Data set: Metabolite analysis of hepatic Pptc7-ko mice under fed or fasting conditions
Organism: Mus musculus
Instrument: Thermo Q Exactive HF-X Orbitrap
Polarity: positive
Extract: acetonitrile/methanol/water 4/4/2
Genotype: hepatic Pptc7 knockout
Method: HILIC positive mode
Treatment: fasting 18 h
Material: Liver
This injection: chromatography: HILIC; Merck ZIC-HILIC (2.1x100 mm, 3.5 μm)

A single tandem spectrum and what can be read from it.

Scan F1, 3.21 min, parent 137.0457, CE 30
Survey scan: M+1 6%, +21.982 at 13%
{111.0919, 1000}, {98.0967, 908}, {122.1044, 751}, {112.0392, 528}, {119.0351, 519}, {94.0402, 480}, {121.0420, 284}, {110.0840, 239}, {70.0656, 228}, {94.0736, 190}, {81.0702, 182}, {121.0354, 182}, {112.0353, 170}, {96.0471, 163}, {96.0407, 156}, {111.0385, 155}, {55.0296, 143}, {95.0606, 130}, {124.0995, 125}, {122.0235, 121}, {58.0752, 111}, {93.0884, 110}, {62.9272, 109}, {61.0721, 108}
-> C5H5N4O+; most likely C5H4N4O as [M+H]+. No structure assigned. Some main peaks are unassigned, so the spectrum may be mixed.
